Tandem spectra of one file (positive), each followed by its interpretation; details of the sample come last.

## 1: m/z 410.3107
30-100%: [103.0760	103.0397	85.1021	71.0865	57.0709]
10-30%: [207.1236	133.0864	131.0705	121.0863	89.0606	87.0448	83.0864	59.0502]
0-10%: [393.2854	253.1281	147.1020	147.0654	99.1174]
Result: By mass alone: 121.0863 C5H13O3+, 103.0397 C4H7O3+, 89.0606 C4H9O2+, 87.0448 C4H7O2+, 85.1021 C6H13+, 83.0864 C6H11+, 71.0865 C5H11+, 59.0502 C3H7O+, 57.0709 C4H9+. Often a marker: 89.0606 (polyethylene glycol unit); isomers are possible. Elutes at 113 s.

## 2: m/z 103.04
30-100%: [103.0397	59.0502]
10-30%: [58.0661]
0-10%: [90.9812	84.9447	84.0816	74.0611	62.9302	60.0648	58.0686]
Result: By mass alone: 59.0502 C3H7O+. Elutes at 119 s.

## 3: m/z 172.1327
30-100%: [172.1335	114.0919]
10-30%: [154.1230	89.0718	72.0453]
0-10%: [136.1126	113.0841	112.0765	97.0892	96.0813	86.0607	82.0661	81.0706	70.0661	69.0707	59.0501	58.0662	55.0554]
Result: By mass alone: 96.0813 C6H10N+, 86.0607 C4H8NO+, 72.0453 C3H6NO+, 70.0661 C4H8N+, 59.0501 C3H7O+. Often a marker: 70.0661 (proline immonium); isomers are possible. Elutes at 122 s.

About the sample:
Sample origin: Geodermatophilaceae_bacterium
Acquired on: Q Exactive
Study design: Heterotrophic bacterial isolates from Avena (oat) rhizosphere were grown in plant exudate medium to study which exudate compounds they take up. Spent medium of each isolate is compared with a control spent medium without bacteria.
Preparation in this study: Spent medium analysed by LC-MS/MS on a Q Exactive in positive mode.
Material: spent medium
Strain: URHA0031
Treatment: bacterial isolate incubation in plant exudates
Method: Q Exactive, positive mode, LC-MS/MS
Dataset: Avena isolates exudates uptake
